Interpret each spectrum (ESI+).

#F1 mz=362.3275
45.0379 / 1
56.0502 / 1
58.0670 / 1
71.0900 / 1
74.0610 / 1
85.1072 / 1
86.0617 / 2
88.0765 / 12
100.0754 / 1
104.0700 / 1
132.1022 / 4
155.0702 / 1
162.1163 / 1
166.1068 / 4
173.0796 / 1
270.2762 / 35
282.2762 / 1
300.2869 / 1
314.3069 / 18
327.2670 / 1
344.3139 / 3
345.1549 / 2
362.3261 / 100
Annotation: The ion is C20H44NO4+. (p = 0.99). Observed at 399 s.
Annotated peaks: 362.3261 = precursor; 344.3139 = C20H42NO3+ (loss of H2O); 314.3069 = C19H40NO2+ (loss of CH4O2); 166.1068 = C6H16NO4+; 132.1022 = C6H14NO2+; 88.0765 = C4H10NO+

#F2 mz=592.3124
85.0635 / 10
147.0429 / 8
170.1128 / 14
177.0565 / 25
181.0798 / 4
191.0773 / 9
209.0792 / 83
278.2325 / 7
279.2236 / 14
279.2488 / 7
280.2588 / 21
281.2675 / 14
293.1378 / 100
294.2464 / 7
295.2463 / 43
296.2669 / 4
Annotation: Best ion formula, uncertain: C31H46NO10+. (p = 0.51). Observed at 400 s.
Annotated peaks: 293.1378 = C16H21O5+; 278.2325 = C14H32NO4+; 209.0792 = C11H13O4+; 177.0565 = C13H7N+•; 147.0429 = C9H7O2+

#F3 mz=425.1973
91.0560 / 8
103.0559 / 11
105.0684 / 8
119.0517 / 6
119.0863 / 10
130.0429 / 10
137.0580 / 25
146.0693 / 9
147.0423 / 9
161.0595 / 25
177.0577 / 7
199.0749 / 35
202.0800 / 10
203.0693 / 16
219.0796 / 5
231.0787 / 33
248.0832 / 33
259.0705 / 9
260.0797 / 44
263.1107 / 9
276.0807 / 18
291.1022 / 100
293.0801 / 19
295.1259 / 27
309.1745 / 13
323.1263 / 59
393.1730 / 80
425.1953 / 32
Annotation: Likely formula C25H28O6 ([M+H]+, ion C25H29O6+). This scan alone may not settle the call. (p = 0.80). Observed at 401 s.
Annotated peaks: 425.1953 = precursor; 323.1263 = C20H19O4+; 293.0801 = C18H13O4+; 291.1022 = C19H15O3+; 248.0832 = C17H12O2+•; 231.0787 = C17H11O+; 219.0796 = C16H11O+; 203.0693 = C12H11O3+; 199.0749 = C13H11O2+; 161.0595 = C10H9O2+; 119.0863 = C9H11+

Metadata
Source given for the study: unidentified soil organisms
Acquired on: TripleTOF 5600
Material: soil
Method: positive mode, TripleTOF 5600
Project: Nitrogen deposition soil samples
